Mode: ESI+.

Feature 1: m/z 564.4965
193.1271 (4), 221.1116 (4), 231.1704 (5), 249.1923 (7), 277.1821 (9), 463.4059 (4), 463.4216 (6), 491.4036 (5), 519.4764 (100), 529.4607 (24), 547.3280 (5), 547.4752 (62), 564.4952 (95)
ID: Tentative composition C35H66NO4+. Confidence 0.53. Eluted at 472 s.
Peak assignments: m/z 564.4952 precursor; m/z 547.4752 C35H63O4+ (NH3 lost); m/z 529.4607 C35H61O3+ (H2O + NH3 lost); m/z 519.4764 C34H63O3+ (CH3NO lost)

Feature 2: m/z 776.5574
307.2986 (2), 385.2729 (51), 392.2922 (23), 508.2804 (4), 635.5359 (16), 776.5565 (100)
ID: Tentatively the lipid PE O-40:7 (C45H78NO7P, [M+H]+). Confidence 0.51. Eluted at 432 s.
Peak assignments: m/z 776.5565 precursor; m/z 508.2804 C27H43NO6P+; m/z 392.2922 C20H43NO4P+; m/z 307.2986 C21H39O+

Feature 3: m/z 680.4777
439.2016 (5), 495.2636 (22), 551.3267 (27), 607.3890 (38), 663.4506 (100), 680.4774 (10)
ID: [M+NH4]+ of C42H63O4P; probably Tris(2,4-di-tert-butylphenyl)phosphate, CC(C)(C)c1ccc(OP(=O)(Oc2ccc(C(C)(C)C)cc2C(C)(C)C)Oc2ccc(C(C)(C)C)cc2C(C)(C)C)c(C(C)(C)C)c1 or a near isomer. Class: Organic phosphoric acids and derivatives. Confidence 0.78. Eluted at 460 s.
Structure candidates for C42H63O4P [M+NH4]+, most likely first: Tris(2,4-di-tert-butylphenyl)phosphate, CC(C)(C)c1ccc(OP(=O)(Oc2ccc(C(C)(C)C)cc2C(C)(C)C)Oc2ccc(C(C)(C)C)cc2C(C)(C)C)c(C(C)(C)C)c1: 36%; tris(3,5-ditert-butylphenyl) phosphate, CC(C)(C)c1cc(OP(=O)(Oc2cc(C(C)(C)C)cc(C(C)(C)C)c2)Oc2cc(C(C)(C)C)cc(C(C)(C)C)c2)cc(C(C)(C)C)c1: 4%; not listed: 60%
Peak assignments: m/z 680.4774 precursor; m/z 663.4506 C42H64O4P+ (NH3 lost); m/z 607.3890 C38H56O4P+ (C4H11N lost); m/z 551.3267 C34H48O4P+ (C8H19N lost); m/z 495.2636 C30H40O4P+ (C12H27N lost); m/z 439.2016 C26H32O4P+

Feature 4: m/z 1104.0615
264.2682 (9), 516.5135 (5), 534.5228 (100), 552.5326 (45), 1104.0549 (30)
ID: Tentative composition C70H139N2O6+. Some main peaks are unassigned, so the spectrum may be mixed. Eluted at 436 s.

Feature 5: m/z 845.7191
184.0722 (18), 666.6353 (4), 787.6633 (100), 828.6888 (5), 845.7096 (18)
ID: Probably HexCer 42:1;O3, C48H93NO9, as [M+NH4]+. A better scan would help confirm this. Confidence 0.82. Eluted at 464 s.
Peak assignments: m/z 845.7096 precursor; m/z 828.6888 C48H94NO9+ (NH3 lost); m/z 787.6633 C46H91O9+ (C2H6N2 lost); m/z 184.0722 C9H12O4+•

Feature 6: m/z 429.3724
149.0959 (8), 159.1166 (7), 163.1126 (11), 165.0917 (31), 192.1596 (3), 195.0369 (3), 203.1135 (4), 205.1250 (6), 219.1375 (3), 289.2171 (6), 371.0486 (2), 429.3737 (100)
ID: Tentative composition C29H49O2+. Confidence 0.81. Eluted at 431 s.
Peak assignments: m/z 429.3737 precursor; m/z 289.2171 C19H29O2+ (C10H20 lost); m/z 219.1375 C14H19O2+; m/z 165.0917 C10H13O2+; m/z 163.1126 C11H15O+; m/z 159.1166 C12H15+; m/z 149.0959 C10H13O+

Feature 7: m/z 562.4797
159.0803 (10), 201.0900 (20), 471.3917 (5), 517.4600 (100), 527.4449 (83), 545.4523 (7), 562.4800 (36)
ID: Tentative composition C35H64NO4+. Confidence 0.76. Eluted at 434 s.
Structure candidates for C35H60O4 [M+NH4]+, most likely first: CC(C)CCCC1(C)C(CCC(C)C)CC2(CCC(C)C)C(=O)C1(C(=O)C(C)C)C(=O)C(CCC(C)C)=C2O: 18%; not listed: 82%
Peak assignments: m/z 562.4800 precursor; m/z 527.4449 C35H59O3+ (H2O + NH3 lost); m/z 517.4600 C34H61O3+ (CH3NO lost); m/z 201.0900 C13H13O2+; m/z 159.0803 C11H11O+

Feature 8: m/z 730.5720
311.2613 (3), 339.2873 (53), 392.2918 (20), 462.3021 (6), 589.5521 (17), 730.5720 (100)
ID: Composition C41H81NO7P+; not identified further. Eluted at 465 s.

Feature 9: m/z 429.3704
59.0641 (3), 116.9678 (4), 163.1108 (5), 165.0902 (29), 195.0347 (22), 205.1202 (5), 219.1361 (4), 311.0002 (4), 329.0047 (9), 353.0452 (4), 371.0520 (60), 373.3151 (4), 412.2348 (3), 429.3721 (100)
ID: Tentative composition C29H49O2+. A better scan would help confirm this. Eluted at 470 s.

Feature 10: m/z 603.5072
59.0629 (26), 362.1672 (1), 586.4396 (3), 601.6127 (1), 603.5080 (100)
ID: Tentative composition C37H67N2O4+. Another ion of the same compound would help confirm this. Eluted at 452 s.

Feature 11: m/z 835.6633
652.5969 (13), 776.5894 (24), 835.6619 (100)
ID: Likely formula C47H93N2O6P ([M+Na]+, ion C47H93N2NaO6P+). Confidence 0.75. Eluted at 461 s.
Peak assignments: m/z 835.6619 precursor; m/z 776.5894 C44H84NNaO6P+ (C3H9N lost)

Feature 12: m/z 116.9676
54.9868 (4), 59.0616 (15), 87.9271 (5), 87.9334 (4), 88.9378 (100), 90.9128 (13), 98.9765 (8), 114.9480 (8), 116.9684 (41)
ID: Likely inorganic or metal-containing ion. Confidence 0.80. Eluted at 459 s.

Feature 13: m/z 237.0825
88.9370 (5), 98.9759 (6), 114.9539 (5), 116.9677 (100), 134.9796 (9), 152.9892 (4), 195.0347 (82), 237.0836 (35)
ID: Probably not a sample metabolite as such: calcium adduct ion, CaC8H21O3S+. Confidence 0.93. Eluted at 449 s.

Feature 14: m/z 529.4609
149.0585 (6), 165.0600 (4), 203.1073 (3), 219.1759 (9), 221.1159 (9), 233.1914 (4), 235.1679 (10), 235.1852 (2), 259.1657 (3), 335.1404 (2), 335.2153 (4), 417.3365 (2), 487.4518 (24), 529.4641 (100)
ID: Neutral losses: C2H2O to 487.4518. Tentative formulas, best first: C35H61O3+, score 0.67. The first would be C35H60O3 as [M+H]+. Assuming C35H61O3+: main product ions: 487.4518 C33H59O2+, 417.3365 C27H45O3+, 235.1679 C15H23O2+, 233.1914 C16H25O+, 221.1159 C13H17O3+, 203.1073 C13H15O2+. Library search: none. Eluted at 450 s.

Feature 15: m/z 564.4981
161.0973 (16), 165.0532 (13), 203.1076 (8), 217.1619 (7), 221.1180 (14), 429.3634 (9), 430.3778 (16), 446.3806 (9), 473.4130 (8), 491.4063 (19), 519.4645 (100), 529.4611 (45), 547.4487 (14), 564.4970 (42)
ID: Tentative composition C35H66NO4+. Confidence 0.65. Eluted at 450 s.
Structure candidates for C35H62O4 [M+NH4]+, most likely first: Bacteriohopanetetrol, CC(CCC(O)C(O)C(O)CO)C1CCC2(C)C1CCC1(C)C2CCC2C3(C)CCCC(C)(C)C3CCC21C: 20%; Diepomuricanin, CCCCCCCCCCCCC1OC1CCC1OC1CCCCCCCCCCCCC1=CC(C)OC1=O: 13%; not listed: 67%
Peak assignments: m/z 564.4970 precursor; m/z 529.4611 C35H61O3+ (H2O + NH3 lost); m/z 519.4645 C33H61NO3+•; m/z 221.1180 C13H17O3+; m/z 203.1076 C13H15O2+

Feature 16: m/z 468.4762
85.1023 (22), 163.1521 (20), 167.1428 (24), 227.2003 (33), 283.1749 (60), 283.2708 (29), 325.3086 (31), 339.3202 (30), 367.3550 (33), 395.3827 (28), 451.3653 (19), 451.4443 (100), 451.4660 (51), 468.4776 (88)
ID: Tentative composition C30H62NO2+. Eluted at 419 s.

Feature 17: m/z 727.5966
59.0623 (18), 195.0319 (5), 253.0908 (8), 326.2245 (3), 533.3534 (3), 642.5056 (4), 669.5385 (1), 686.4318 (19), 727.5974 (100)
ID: Composition C45H79N2O5+; not identified further. Another ion of the same compound would help confirm this. Eluted at 467 s.

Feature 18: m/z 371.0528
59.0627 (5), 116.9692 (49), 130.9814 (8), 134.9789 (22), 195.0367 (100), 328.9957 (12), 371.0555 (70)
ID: Likely metal adduct ion. A better scan would help confirm this. Confidence 0.73. Eluted at 447 s.

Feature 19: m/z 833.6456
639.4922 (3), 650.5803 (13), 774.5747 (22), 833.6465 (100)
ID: Probably SM 42:3;O2, C47H91N2O6P, as [M+Na]+. Confidence 0.80. Eluted at 440 s.
Peak assignments: m/z 833.6465 precursor; m/z 774.5747 C44H82NNaO6P+ (C3H9N lost)

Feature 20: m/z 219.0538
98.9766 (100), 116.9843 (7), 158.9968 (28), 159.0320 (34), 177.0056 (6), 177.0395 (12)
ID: Likely metal adduct ion. Confidence 0.60. Eluted at 477 s.

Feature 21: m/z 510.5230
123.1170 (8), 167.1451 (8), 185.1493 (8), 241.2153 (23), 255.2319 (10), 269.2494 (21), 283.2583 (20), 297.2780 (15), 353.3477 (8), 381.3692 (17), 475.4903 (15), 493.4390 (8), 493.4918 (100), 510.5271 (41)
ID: Tentative composition C33H68NO2+. Eluted at 459 s.

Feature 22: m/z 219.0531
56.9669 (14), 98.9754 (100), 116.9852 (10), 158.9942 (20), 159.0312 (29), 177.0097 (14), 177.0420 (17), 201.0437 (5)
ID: Likely metal adduct ion. Confidence 0.60. Eluted at 454 s.

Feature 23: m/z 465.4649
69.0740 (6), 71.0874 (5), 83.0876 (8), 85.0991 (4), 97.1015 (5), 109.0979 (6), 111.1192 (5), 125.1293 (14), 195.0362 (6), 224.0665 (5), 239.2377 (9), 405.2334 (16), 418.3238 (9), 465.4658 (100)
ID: By mass alone: 97.1015 C7H13+. Formula: undetermined. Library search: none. Eluted at 457 s.

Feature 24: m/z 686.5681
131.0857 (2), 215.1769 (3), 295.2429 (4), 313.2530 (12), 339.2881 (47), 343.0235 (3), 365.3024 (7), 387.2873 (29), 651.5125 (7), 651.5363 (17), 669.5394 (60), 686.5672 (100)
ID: Composition C43H76NO5+; not identified further. Class: Glycerolipids. Confidence 1.00. Eluted at 467 s.
Peak assignments: m/z 686.5672 precursor; m/z 651.5363 C43H71O4+ (H2O + NH3 lost); m/z 387.2873 C25H39O3+; m/z 339.2881 C21H39O3+; m/z 313.2530 C22H33O+; m/z 295.2429 C22H31+; m/z 131.0857 C10H11+

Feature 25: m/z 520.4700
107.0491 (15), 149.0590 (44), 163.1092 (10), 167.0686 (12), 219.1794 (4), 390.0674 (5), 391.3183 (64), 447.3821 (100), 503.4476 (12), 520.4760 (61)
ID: Tentatively hexadecyl 3-(3,5-ditert-butyl-4-hydroxyphenyl)propanoate, CCCCCCCCCCCCCCCCOC(=O)CCc1cc(C(C)(C)C)c(O)c(C(C)(C)C)c1 or a related isomer (C33H58O3, [M+NH4]+). Class: Fatty Acyls. Confidence 0.61. Eluted at 462 s.
Structure candidates for C33H58O3 [M+NH4]+, most likely first: hexadecyl 3-(3,5-ditert-butyl-4-hydroxyphenyl)propanoate, CCCCCCCCCCCCCCCCOC(=O)CCc1cc(C(C)(C)C)c(O)c(C(C)(C)C)c1: 61%; hexadecyl 3-(2,3-ditert-butyl-4-hydroxyphenyl)propanoate, CCCCCCCCCCCCCCCCOC(=O)CCc1ccc(O)c(C(C)(C)C)c1C(C)(C)C: 7%; not listed: 32%
Peak assignments: m/z 520.4760 precursor; m/z 503.4476 C33H59O3+ (NH3 lost); m/z 447.3821 C29H51O3+ (C4H11N lost); m/z 149.0590 C9H9O2+; m/z 107.0491 C7H7O+

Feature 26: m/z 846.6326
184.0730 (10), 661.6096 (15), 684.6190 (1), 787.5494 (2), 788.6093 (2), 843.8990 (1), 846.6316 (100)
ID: Probably PC O-40:4, C48H90NO7P, as [M+Na]+. Another ion of the same compound would help confirm this. Confidence 0.80. Eluted at 456 s.

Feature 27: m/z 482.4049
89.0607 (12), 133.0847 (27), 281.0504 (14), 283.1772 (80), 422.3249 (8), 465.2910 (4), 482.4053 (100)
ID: Tentative composition C25H56NO7+. This spectrum alone may not be enough to confirm it. Eluted at 475 s.

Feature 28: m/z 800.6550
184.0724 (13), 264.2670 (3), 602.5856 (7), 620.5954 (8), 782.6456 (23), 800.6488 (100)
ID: Neutral losses: H2O to 782.6456, C6H12O6 to 620.5954. Formula: undetermined. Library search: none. Eluted at 468 s.

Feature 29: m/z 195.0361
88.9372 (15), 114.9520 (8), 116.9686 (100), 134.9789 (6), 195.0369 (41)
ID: Likely inorganic or metal-containing ion. Confidence 0.80. Eluted at 454 s.

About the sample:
Sample origin: Mus musculus
This injection: health: diabetic; method: positive ion mode; material: Plasma; genotype: db/db diabetic
Title: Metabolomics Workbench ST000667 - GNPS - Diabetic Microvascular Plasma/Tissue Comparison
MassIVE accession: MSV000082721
